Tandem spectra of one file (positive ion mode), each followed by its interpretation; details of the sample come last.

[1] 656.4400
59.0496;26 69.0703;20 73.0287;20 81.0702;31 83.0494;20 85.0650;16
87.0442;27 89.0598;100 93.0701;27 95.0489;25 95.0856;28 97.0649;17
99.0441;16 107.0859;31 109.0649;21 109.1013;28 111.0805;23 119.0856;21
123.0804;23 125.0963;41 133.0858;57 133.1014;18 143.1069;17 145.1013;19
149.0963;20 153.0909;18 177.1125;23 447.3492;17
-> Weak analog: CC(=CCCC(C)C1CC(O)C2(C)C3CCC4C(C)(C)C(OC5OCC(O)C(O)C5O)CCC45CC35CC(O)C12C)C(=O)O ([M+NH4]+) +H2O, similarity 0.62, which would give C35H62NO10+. Tentative formulas, best first: C35H62NO10+ (100% of fragment height). Low-mass fragments fit 149.0963 C10H13O+, 145.1013 C11H13+, 143.1069 C8H15O2+, 133.1014 C10H13+, 125.0963 C8H13O+, 119.0856 C9H11+, 109.1013 C8H13+, 109.0649 C7H9O+, 107.0859 C8H11+, 95.0856 C7H11+, 93.0701 C7H9+, 89.0598 C4H9O2+, 87.0442 C4H7O2+, 85.0650 C5H9O+, 83.0494 C5H7O+, 81.0702 C6H9+, 73.0287 C3H5O2+, 69.0703 C5H9+, 59.0496 C3H7O+. Often a marker: 89.0598 (polyethylene glycol unit); isomers are possible. Eluted at 4.1 min.

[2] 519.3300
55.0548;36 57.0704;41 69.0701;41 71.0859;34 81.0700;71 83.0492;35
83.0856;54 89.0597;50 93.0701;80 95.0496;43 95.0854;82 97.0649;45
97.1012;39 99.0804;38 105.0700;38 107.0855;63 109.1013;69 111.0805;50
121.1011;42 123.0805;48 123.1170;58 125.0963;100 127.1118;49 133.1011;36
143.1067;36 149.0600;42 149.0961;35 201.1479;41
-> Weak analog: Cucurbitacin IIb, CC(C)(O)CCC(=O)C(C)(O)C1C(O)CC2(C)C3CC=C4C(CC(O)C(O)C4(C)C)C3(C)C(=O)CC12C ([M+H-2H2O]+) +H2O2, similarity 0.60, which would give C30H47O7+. Tentative formulas, best first: C30H47O7+ (100% of fragment height). Low-mass fragments fit 133.1011 C10H13+, 125.0963 C8H13O+, 123.1170 C9H15+, 121.1011 C9H13+, 109.1013 C8H13+, 107.0855 C8H11+, 105.0700 C8H9+, 97.1012 C7H13+, 97.0649 C6H9O+, 95.0854 C7H11+, 95.0496 C6H7O+, 93.0701 C7H9+, 89.0597 C4H9O2+, 83.0856 C6H11+, 81.0700 C6H9+, 71.0859 C5H11+, 69.0701 C5H9+, 57.0704 C4H9+, 55.0548 C4H7+. Often a marker: 89.0597 (polyethylene glycol unit); isomers are possible. Eluted at 4.1 min.

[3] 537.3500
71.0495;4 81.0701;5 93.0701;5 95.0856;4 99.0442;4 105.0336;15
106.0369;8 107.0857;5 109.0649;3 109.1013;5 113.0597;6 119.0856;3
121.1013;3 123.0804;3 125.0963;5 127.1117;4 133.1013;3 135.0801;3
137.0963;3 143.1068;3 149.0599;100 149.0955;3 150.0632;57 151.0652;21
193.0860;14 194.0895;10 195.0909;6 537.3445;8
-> Low-mass fragments fit 109.1013 C8H13+, 93.0701 C7H9+. Eluted at 4.0 min.

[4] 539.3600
57.0704;50[C4H9+] 59.0496;26[C3H7O+] 71.0495;21[C4H7O+] 71.0859;20[C5H11+] 81.0701;23[C6H9+] 87.0442;26[C4H7O2+]
87.0498;20 89.0598;100 93.0700;37[C7H9+] 95.0492;19[C6H7O+] 95.0856;22[C7H11+] 99.0440;19[C5H7O2+]
107.0855;35[C8H11+] 109.0648;21[C7H9O+] 109.1014;31[C8H13+] 111.0805;19[C7H11O+] 121.0649;44[C8H9O+] 121.1013;19[C9H13+]
125.0961;39[C8H13O+] 127.1118;35[C8H15O+] 133.0861;45 133.1012;17[C10H13+] 143.1070;23[C8H15O2+] 153.0911;20[C9H13O2+]
163.1118;20[C11H15O+] 165.0914;20[C10H13O2+] 177.1122;17 209.1537;20[C13H21O2+]
-> Tentative composition C30H51O8+. This scan alone may not settle the call. Eluted at 4.1 min.

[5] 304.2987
57.0703;2 58.0656;16[C3H8N+] 67.0545;2 69.0702;3[C5H9+] 81.0700;4[C6H9+] 83.0856;3[C6H11+]
89.0233;3 90.9767;2 91.0543;49[C7H7+] 92.0577;3 93.0699;3[C7H9+] 95.0856;5[C7H11+]
99.0804;2 107.0853;3[C8H11+ loss of C13H27N] 109.1013;6[C8H13+ loss of C13H25N] 113.0596;4 119.0855;2[C9H11+ loss of C12H27N] 121.1012;3[C9H13+ loss of C12H25N]
123.1167;2[C9H15+ loss of C12H23N] 133.1011;2 135.0802;2 135.1166;3[C10H15+ loss of C11H23N] 147.1168;2 149.1322;2
161.0553;3 212.2375;25[C14H30N+ loss of C7H8] 213.2416;3 304.2993;100[C21H38N+ (precursor)]
-> Likely Benzododecinium, CCCCCCCCCCCC[N+](C)(C)Cc1ccccc1 or a close isomer (C21H38N, [M]+). Eluted at 4.0 min.
Ranked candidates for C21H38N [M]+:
  Benzododecinium, CCCCCCCCCCCC[N+](C)(C)Cc1ccccc1, p=0.50
  not listed, p=0.50

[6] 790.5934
57.0340;8[C3H5O+] 59.0496;100[C3H7O+] 115.0755;6[C6H11O2+] 117.0911;38[C6H13O2+] 175.1330;12[C9H19O3+] 233.1746;4[C12H25O4+]
447.3470;4
-> [M+NH4]+ of C39H80O14, probably CC(O)COC(C)COC(C)COC(C)COC(C)COC(C)COC(C)COC(C)COC(C)COC(C)COC(C)COC(C)COC(C)CO. Eluted at 4.1 min.
Ranked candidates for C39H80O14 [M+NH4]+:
  CC(O)COC(C)COC(C)COC(C)COC(C)COC(C)COC(C)COC(C)COC(C)COC(C)COC(C)COC(C)COC(C)CO, p=0.77
  not listed, p=0.23

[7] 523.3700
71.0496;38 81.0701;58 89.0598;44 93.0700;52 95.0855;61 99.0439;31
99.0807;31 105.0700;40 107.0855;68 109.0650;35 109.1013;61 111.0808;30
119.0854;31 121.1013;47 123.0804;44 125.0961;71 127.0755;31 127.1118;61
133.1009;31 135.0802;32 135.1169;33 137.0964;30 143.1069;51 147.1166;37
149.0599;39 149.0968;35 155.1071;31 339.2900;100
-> Low-mass fragments fit 155.1071 C9H15O2+, 149.0968 C10H13O+, 147.1166 C11H15+, 143.1069 C8H15O2+, 137.0964 C9H13O+, 135.1169 C10H15+, 133.1009 C10H13+, 127.0755 C7H11O2+, 121.1013 C9H13+, 119.0854 C9H11+, 111.0808 C7H11O+, 109.1013 C8H13+, 109.0650 C7H9O+, 107.0855 C8H11+, 105.0700 C8H9+, 99.0807 C6H11O+, 95.0855 C7H11+, 93.0700 C7H9+, 89.0598 C4H9O2+, 81.0701 C6H9+, 71.0496 C4H7O+. Often a marker: 89.0598 (polyethylene glycol unit); isomers are possible. Eluted at 4.0 min.

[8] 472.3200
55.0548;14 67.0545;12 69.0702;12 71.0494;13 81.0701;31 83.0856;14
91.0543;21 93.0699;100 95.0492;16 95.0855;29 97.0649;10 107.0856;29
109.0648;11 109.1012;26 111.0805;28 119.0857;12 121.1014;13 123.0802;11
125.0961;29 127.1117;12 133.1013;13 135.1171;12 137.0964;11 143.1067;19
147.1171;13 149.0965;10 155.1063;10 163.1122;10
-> Tentative formulas, best first: C32H42NO2+ (100% of fragment height). Under C32H42NO2+: fragment formulas: 163.1122 C11H15O+, 155.1063 C9H15O2+, 149.0965 C10H13O+, 147.1171 C11H15+, 143.1067 C8H15O2+, 137.0964 C9H13O+, 135.1171 C10H15+, 133.1013 C10H13+, 127.1117 C8H15O+, 125.0961 C8H13O+, 121.1014 C9H13+, 119.0857 C9H11+, 111.0805 C7H11O+, 109.1012 C8H13+, 109.0648 C7H9O+, 107.0856 C8H11+, 97.0649 C6H9O+, 95.0855 C7H11+, 95.0492 C6H7O+, 93.0699 C7H9+, 91.0543 C7H7+, 83.0856 C6H11+, 81.0701 C6H9+, 71.0494 C4H7O+, 69.0702 C5H9+, 67.0545 C5H7+, 55.0548 C4H7+. Eluted at 4.1 min.

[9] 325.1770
57.0703;4[C4H9+] 98.9842;18[H4O4P+] 138.9791;38[C2H4O5P+ loss of C12H26O] 156.9898;100[C2H6O6P+ loss of C12H24] 213.0524;38[C6H14O6P+ loss of C8H16] 214.0557;3
269.1146;4[C10H22O6P+ loss of C4H8]
-> Likely formula C14H29O6P ([M+H]+, ion C14H30O6P+). Eluted at 4.1 min.

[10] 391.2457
57.0703;6[C4H9+] 67.0546;4[C5H7+] 69.0701;4[C5H9+] 71.0858;8[C5H11+] 81.0701;5[C6H9+] 93.0696;4[C7H9+]
95.0493;2[C6H7O+] 95.0858;6[C7H11+] 99.0440;3[C5H7O2+] 99.0805;4[C6H11O+] 107.0854;5[C8H11+] 109.0648;3[C7H9O+]
109.1012;7[C8H13+] 121.1014;3[C9H13+] 123.0803;3 125.0962;3[C8H13O+] 127.1119;3[C8H15O+] 133.1013;3[C10H13+]
135.1168;2[C10H15+] 149.0234;37[C8H5O3+] 150.0274;3 155.1068;2[C9H15O2+] 163.0759;2[C10H11O2+] 167.0340;4[C8H7O4+]
201.1494;4[C11H21O3+ loss of C10H15NaO2] 249.1461;5[C13H22NaO3+ loss of C8H14O2] 333.1522;3 391.2461;100[C21H36NaO5+ (precursor)]
-> Tentative composition C21H36NaO5+. Eluted at 4.1 min.
Ranked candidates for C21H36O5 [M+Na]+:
  [(2R,4R)-2-acetyloxy-1-hydroxyheptadec-16-yn-4-yl] acetate, C#CCCCCCCCCCCCC(CC(CO)OC(C)=O)OC(C)=O, p=0.14
  not listed, p=0.86

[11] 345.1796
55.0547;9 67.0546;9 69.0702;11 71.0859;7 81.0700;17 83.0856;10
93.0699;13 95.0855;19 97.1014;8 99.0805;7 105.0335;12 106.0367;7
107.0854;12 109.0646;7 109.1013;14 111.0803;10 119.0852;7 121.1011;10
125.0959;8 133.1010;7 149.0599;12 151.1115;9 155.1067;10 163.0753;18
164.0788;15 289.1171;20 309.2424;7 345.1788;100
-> Tentative formulas, best first: C19H25N2O4+ (100% of fragment height). Mass differences fit C4H8 to 289.1171. Low-mass fragments fit 133.1010 C10H13+, 121.1011 C9H13+, 119.0852 C9H11+, 109.1013 C8H13+, 107.0854 C8H11+, 97.1014 C7H13+, 95.0855 C7H11+, 93.0699 C7H9+, 83.0856 C6H11+, 81.0700 C6H9+, 71.0859 C5H11+, 69.0702 C5H9+, 67.0546 C5H7+, 55.0547 C4H7+. Eluted at 4.1 min.

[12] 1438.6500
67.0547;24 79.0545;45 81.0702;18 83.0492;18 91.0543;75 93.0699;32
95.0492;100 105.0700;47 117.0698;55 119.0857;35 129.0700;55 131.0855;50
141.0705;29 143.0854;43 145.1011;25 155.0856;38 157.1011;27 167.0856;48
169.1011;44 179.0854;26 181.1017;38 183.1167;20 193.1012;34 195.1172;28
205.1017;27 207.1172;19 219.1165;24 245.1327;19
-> Low-mass fragments fit 169.1011 C13H13+, 157.1011 C12H13+, 155.0856 C12H11+, 145.1011 C11H13+, 143.0854 C11H11+, 141.0705 C11H9+, 131.0855 C10H11+, 129.0700 C10H9+, 119.0857 C9H11+, 117.0698 C9H9+, 105.0700 C8H9+, 93.0699 C7H9+, 91.0543 C7H7+, 81.0702 C6H9+, 79.0545 C6H7+, 67.0547 C5H7+. Often a marker: 91.0543 (benzyl or tropylium); isomers are possible. Eluted at 4.0 min.

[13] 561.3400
57.0704;18[C4H9+] 59.0495;20[C3H7O+] 67.0547;18[C5H7+] 69.0702;26[C5H9+] 71.0859;20[C5H11+] 81.0701;26[C6H9+]
83.0493;17[C5H7O+] 83.0858;16[C6H11+] 89.0597;47 93.0698;25[C7H9+] 95.0857;31[C7H11+] 97.1012;22[C7H13+]
107.0856;30[C8H11+] 109.0650;19[C7H9O+] 109.1013;37[C8H13+] 121.1012;17[C9H13+] 123.0419;16[C5H8NaO2+] 123.0806;21
125.0963;44[C8H13O+] 133.0862;29 135.0804;15[C9H11O+] 143.1062;16[C8H15O2+] 193.1201;25[C10H18NaO2+] 227.1279;21[C12H19O4+]
345.2041;62[C19H30NaO4+] 357.1472;19 447.3486;15[C28H47O4+ loss of C2H3NaO4] 561.3400;100[C30H50NaO8+ (precursor)]
-> Likely formula C30H50O8 ([M+Na]+, ion C30H50NaO8+). This scan alone may not settle the call. Eluted at 4.1 min.

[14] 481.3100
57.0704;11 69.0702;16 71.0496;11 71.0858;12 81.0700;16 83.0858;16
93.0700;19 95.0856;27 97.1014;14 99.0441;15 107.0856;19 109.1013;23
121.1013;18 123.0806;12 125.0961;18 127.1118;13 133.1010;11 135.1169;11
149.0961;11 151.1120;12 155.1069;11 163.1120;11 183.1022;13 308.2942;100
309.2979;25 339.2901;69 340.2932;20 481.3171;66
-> Likely formula C23H46NO7P ([M+H]+, ion C23H47NO7P+). The selected precursor is its M+1 isotope peak. Eluted at 4.0 min.

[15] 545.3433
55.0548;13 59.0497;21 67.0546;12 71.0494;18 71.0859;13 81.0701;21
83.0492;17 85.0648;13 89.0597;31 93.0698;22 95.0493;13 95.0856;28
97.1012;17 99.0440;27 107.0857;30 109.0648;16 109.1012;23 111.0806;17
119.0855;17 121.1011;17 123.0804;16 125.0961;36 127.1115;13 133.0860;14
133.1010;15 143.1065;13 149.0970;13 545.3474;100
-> A weak lead: LPC 20:4, C28H50NO7P, [M+H]+. The selected precursor is its M+1 isotope peak. Eluted at 4.0 min.

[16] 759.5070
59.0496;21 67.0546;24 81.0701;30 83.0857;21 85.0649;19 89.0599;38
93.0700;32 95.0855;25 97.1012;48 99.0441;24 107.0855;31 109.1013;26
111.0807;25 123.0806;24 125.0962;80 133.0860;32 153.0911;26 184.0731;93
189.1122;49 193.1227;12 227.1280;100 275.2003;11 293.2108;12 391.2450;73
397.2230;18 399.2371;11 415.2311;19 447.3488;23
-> Low-mass fragments fit 111.0807 C7H11O+, 109.1013 C8H13+, 107.0855 C8H11+, 97.1012 C7H13+, 95.0855 C7H11+, 93.0700 C7H9+, 89.0599 C4H9O2+, 85.0649 C5H9O+, 83.0857 C6H11+, 81.0701 C6H9+, 67.0546 C5H7+, 59.0496 C3H7O+. Often a marker: 89.0599 (polyethylene glycol unit); isomers are possible. Eluted at 4.0 min.

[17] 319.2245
55.0183;3[C3H3O+] 67.0545;2[C5H7+] 69.0702;1[C5H9+] 71.0859;2[C5H11+] 81.0699;3[C6H9+] 83.0854;1[C6H11+]
93.0698;3[C7H9+] 95.0856;6[C7H11+] 97.0647;1[C6H9O+] 97.1011;3[C7H13+] 105.0701;1[C8H9+] 107.0858;4[C8H11+]
109.1012;3[C8H13+] 113.0597;15[C6H9O2+] 113.0963;1[C7H13O+] 119.0856;2[C9H11+] 121.1012;3[C9H13+ loss of C9H19NaO3] 123.0807;1
125.0961;2[C8H13O+ loss of C10H19NaO2] 127.0760;1[C7H11O2+ loss of C11H21NaO] 133.1017;2[C10H13+ loss of C8H19NaO3] 135.1171;1[C10H15+ loss of C8H17NaO3] 145.1009;1[C11H13+ loss of C7H19NaO3] 147.1170;2[C11H15+ loss of C7H17NaO3]
161.1328;1[C12H17+ loss of C6H15NaO3] 243.1369;1 301.2144;4[C18H30NaO2+ loss of H2O] 319.2240;100[C18H32NaO3+ (precursor)]
-> Likely formula C18H32O3 ([M+Na]+, ion C18H32NaO3+). This scan alone may not settle the call. Eluted at 4.1 min.

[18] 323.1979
136.9999;100[C3H6O4P+ loss of C12H26O] 138.0033;3 155.0105;14[C3H8O5P+ loss of C12H24] 193.0625;4[C7H14O4P+ loss of C8H18O] 211.0731;23[C7H16O5P+ loss of C8H16] 267.1354;7[C11H24O5P+ loss of C4H8]
-> [M+H]+ of C15H31O5P, probably butyl 3-dibutoxyphosphorylpropanoate, CCCCOC(=O)CCP(=O)(OCCCC)OCCCC. Class: Organic phosphonic acids and derivatives. Eluted at 4.1 min.
Ranked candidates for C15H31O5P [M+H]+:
  butyl 3-dibutoxyphosphorylpropanoate, CCCCOC(=O)CCP(=O)(OCCCC)OCCCC, p=0.73
  not listed, p=0.27

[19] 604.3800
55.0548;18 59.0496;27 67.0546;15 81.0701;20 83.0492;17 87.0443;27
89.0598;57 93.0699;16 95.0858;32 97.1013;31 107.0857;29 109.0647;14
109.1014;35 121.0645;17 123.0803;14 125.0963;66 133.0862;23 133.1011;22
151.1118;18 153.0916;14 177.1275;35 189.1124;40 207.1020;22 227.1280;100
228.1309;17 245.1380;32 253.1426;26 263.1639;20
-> Tentative formulas, best first: C32H55NNaO8+ (100% of fragment height). Low-mass fragments fit 133.1011 C10H13+, 133.0862 C6H13O3+, 125.0963 C8H13O+, 109.1014 C8H13+, 107.0857 C8H11+, 97.1013 C7H13+, 95.0858 C7H11+, 93.0699 C7H9+, 89.0598 C4H9O2+, 87.0443 C4H7O2+, 83.0492 C5H7O+, 81.0701 C6H9+, 67.0546 C5H7+, 59.0496 C3H7O+, 55.0548 C4H7+. Often a marker: 133.0862 (polyethylene glycol unit), 89.0598 (polyethylene glycol unit); isomers are possible. Eluted at 4.0 min.

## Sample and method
Sample origin: Homo sapiens
Mass spectrometer: Q Exactive
Study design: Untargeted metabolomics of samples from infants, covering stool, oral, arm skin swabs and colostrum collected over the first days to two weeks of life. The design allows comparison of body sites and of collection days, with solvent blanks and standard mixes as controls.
Extract: ethanol-water (9:1)
Time: day 4
Material: oral cavity swab
Method: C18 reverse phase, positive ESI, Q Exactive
